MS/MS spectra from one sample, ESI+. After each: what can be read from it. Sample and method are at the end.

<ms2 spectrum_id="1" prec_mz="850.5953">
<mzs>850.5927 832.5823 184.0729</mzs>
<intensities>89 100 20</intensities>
<label>"C48H85NO9P+ precursor" "C48H83NO8P+ (loss of H2O)" "C5H15NO4P+"</label>
</ms2>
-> Likely the lipid PC 40:6;O (C48H84NO9P, [M+H]+). Observed at 5.2 min.

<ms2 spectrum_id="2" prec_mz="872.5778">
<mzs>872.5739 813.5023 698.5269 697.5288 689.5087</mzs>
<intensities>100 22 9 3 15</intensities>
<label>"C48H84NNaO9P+ precursor" "C45H75NaO9P+ (loss of C3H9N)" "" "" ""</label>
</ms2>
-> Likely the lipid PC 40:6;O (C48H84NO9P, [M+Na]+). This scan alone may not settle the call. Observed at 5.2 min.

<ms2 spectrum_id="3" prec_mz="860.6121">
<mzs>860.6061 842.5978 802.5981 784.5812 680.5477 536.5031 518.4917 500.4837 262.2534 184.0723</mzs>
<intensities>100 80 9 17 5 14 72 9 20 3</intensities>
<label>"C46H86NO13+ precursor" "C46H84NO12+ (loss of H2O)" "" "C40H82NO13+ (loss of C6H4)" "C40H74NO7+ (loss of C6H12O6)" "C34H66NO3+" "C34H64NO2+" "C34H62NO+" "C18H32N+" ""</label>
</ms2>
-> Tentatively the lipid Hex2Cer 34:2;O2 (C46H85NO13, [M+H]+). Observed at 5.3 min.

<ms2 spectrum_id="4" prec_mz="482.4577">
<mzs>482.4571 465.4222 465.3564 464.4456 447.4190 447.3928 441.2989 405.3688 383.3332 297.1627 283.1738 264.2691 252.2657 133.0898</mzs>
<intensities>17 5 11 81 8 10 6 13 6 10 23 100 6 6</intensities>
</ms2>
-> Formula candidates: C30H60NO3+, score 0.97. Top candidate: [M+H]+ of C30H59NO3. Assuming C30H60NO3+: fragments: 464.4456 C30H58NO2+, 447.4190 C30H55O2+, 264.2691 C18H34N+. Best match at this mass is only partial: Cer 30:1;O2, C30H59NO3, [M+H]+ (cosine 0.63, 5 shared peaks). Observed at 5.5 min.

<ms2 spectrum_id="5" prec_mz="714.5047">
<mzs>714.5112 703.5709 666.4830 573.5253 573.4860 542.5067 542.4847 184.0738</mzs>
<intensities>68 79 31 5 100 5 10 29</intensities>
<label>"C39H73NO8P+ precursor" "" "C38H69NO6P+ (loss of CH4O2)" "C38H69O3+ (loss of CH4NO5P)" "C37H65O4+ (loss of C2H8NO4P)" "" "" "C5H15NO4P+"</label>
</ms2>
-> Best ion formula, uncertain: C39H73NO8P+. Observed at 5.9 min.

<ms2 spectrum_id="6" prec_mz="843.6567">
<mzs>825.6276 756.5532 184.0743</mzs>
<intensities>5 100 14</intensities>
<label>"" "C42H79NO8P+ (loss of C5H13N)" "C5H15NO4P+"</label>
</ms2>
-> C47H92N2O8P+; most likely C47H88NO8P as [M+NH4]+. No structure assigned. Observed at 5.9 min.

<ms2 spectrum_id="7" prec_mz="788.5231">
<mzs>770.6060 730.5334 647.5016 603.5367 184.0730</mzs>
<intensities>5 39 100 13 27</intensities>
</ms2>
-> Ion formula C45H75NO8P+; adduct and structure open. Observed at 6.0 min.

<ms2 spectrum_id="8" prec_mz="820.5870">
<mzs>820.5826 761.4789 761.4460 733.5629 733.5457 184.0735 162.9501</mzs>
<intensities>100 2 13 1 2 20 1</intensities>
<label>"C47H83NO8P+ precursor" "" "" "" "" "C5H15NO4P+" ""</label>
</ms2>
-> Best ion formula, uncertain: C47H83NO8P+. Observed at 6.3 min.

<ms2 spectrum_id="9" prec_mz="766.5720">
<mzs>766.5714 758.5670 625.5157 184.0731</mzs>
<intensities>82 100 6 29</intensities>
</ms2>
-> Ion formula C44H81NO7P+; adduct and structure open. Observed at 6.4 min.

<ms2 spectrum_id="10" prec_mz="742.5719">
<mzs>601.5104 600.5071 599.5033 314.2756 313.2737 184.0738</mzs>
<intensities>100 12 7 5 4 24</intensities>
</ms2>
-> Formula candidates: C42H81NO7P+, score 0.54; C40H82NNaO7P+, score 0.10. Top candidate: [M+H]+ of C42H80NO7P. Assuming C42H81NO7P+: main product ions: 599.5033 C39H67O4+, 313.2737 C19H37O3+, 184.0738 C5H15NO4P+. Observed at 6.4 min.

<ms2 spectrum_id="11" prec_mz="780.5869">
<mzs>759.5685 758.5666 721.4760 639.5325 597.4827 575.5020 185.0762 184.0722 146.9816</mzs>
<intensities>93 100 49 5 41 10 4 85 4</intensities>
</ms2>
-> Best ion formula, uncertain: C43H84NNaO7P+. The call may need more than this one scan. Observed at 6.7 min.

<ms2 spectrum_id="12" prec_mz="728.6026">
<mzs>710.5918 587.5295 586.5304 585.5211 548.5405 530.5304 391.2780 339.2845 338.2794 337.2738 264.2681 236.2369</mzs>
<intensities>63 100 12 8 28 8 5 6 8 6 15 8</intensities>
<label>"C42H80NO7+ (loss of H2O)" "" "C39H70O3+•" "C39H69O3+ (loss of C3H13NO5)" "C36H70NO2+ (loss of C6H12O6)" "C36H68NO+ (loss of C6H14O7)" "" "" "" "C21H37O3+" "C18H34N+" "C16H30N+"</label>
</ms2>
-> Best ion formula, uncertain: C42H82NO8+. Likely class: Sphingolipids. Observed at 6.8 min.

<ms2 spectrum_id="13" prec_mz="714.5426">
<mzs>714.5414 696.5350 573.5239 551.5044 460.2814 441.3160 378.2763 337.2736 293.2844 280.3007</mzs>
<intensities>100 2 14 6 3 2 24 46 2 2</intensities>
<label>"C40H77NO7P+ precursor" "C40H75NO6P+ (loss of H2O)" "C38H69O3+ (loss of C2H8NO4P)" "C35H67O4+ (loss of C5H10NO3P)" "C23H43NO6P+" "C25H46O4P+" "C19H41NO4P+" "C21H37O3+" "C20H37O+" "C19H38N+"</label>
</ms2>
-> Best ion formula, uncertain: C40H77NO7P+. Observed at 7.0 min.

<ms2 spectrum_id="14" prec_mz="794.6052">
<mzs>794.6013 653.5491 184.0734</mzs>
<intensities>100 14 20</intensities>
<label>"C46H85NO7P+ precursor" "" "C5H15NO4P+"</label>
</ms2>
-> Likely the lipid PC O-38:5 (C46H84NO7P, [M+H]+). Observed at 7.3 min.

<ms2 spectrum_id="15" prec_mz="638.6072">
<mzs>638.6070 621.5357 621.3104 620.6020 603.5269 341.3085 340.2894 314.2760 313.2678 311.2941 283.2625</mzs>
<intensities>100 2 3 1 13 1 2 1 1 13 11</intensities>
<label>"C40H80NO4+ precursor" "" "" "C40H78NO3+ (loss of H2O)" "" "" "" "" "" "C20H39O2+" "C18H35O2+"</label>
</ms2>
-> Best ion formula, uncertain: C40H80NO4+. This scan alone may not settle the call. Observed at 7.9 min.

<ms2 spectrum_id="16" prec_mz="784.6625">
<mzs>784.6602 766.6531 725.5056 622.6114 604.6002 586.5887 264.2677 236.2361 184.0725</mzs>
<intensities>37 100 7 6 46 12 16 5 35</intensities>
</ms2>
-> Losses from the precursor: H2O to 766.6531, C6H12O6 to 604.6002. Observed at 7.9 min.

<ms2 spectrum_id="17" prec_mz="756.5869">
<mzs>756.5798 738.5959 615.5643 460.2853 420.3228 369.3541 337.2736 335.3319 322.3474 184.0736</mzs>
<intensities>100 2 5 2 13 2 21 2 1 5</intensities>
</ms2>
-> Formula candidates: C43H83NO7P+, score 0.45. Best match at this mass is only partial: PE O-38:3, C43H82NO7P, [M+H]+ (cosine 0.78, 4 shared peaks). Observed at 8.0 min.

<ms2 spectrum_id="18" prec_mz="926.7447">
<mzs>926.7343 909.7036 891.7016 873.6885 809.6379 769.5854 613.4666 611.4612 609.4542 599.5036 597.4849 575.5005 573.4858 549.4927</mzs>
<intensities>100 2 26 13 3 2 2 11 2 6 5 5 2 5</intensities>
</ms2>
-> Best ion formula, uncertain: C57H100NO8+. The call may need more than this one scan. Observed at 8.1 min.

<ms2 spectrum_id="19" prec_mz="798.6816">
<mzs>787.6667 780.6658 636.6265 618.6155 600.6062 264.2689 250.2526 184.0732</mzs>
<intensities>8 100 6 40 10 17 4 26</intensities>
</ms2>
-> Ion formula C47H92NO8+; adduct and structure open. Observed at 8.2 min.

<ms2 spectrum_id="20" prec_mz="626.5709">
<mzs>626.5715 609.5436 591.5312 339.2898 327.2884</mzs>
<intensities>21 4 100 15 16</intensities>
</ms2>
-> Ion formula C38H76NO5+; adduct and structure open. Observed at 8.2 min.

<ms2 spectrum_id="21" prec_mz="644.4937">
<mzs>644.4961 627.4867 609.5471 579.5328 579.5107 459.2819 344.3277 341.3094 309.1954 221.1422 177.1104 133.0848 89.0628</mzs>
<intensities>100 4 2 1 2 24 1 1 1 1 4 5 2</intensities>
<label>"C32H70NO11+ precursor" "" "" "" "" "C20H43O11+ (loss of C12H27N)" "" "" "" "" "" "" ""</label>
</ms2>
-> Best ion formula, uncertain: C32H70NO11+. The call may need more than this one scan. Observed at 8.4 min.
Possible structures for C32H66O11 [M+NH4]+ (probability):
  CCCCCCCCCCCCOCCOCCOCCOCCOCCOCCOCCOCCOCCOCCO, p=31%
  not listed, p=69%

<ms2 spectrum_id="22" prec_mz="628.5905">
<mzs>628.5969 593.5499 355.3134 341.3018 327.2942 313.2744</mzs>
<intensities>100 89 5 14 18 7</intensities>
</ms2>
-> Formula candidates: C38H78NO5+, score 0.17. Observed at 8.6 min.

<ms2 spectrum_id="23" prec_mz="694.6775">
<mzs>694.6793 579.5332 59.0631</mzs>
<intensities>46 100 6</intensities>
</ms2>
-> Reads as inorganic or metal-containing ion. Observed at 8.6 min.

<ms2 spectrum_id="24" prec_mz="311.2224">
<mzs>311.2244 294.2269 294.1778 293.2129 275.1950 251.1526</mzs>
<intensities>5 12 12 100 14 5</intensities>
<label>"C18H31O4+ precursor" "" "" "C18H29O3+ (loss of H2O)" "" ""</label>
</ms2>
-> Tentatively the lipid FA 18:3;O2 (C18H30O4, [M+H]+). Observed at 8.7 min.

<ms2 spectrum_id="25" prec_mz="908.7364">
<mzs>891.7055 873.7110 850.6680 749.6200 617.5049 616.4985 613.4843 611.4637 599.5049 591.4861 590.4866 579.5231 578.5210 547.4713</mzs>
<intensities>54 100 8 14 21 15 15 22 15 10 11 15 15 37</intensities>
<label>"C55H96NaO7+ (loss of NH3)" "" "" "C45H83NO7+•" "C38H67NO5+•" "" "" "" "" "" "" "" "" ""</label>
</ms2>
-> Ion formula C55H99NNaO7+; adduct and structure open. This ion alone may not settle the call. Observed at 8.8 min.

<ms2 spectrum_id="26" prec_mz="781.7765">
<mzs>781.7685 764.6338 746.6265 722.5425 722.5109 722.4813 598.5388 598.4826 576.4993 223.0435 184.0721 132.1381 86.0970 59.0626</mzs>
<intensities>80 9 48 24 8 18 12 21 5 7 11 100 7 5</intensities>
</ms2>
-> By mass alone: 132.1381 C7H18NO+, 86.0970 C5H12N+. Observed at 8.9 min.

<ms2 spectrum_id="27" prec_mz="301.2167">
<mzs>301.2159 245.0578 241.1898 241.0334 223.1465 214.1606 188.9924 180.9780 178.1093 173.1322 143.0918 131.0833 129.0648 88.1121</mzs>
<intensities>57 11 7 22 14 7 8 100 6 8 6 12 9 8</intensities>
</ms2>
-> Best ion formula, uncertain: C20H29O2+. This scan alone may not settle the call. Some main peaks are unassigned, so the spectrum may be mixed. Observed at 9.0 min.

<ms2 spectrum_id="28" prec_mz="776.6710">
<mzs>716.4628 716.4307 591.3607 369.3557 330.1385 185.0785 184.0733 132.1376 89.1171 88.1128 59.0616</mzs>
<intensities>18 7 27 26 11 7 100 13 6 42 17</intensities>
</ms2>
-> By mass alone: 132.1376 C7H18NO+, 88.1128 C5H14N+. Observed at 9.0 min.

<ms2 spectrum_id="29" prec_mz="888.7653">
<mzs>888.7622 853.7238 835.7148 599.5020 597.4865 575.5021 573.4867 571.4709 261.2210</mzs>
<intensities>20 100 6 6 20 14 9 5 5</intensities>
<label>"C55H102NO7+ precursor" "C55H97O6+ (loss of H2O + NH3)" "C55H95O5+ (loss of 2 H2O + NH3)" "C39H67O4+" "" "C37H67O4+" "C37H65O4+" "C37H63O4+" "C18H29O+"</label>
</ms2>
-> C55H102NO7+; most likely C55H98O7 as [M+NH4]+. No structure assigned. Likely class: Glycerolipids. Observed at 9.0 min.

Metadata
Run type: pooled QC
Method: positive mode
Project: Metabolomics Workbench ST000674 - GNPS - Bmal1-ethanol based diet and liver injury
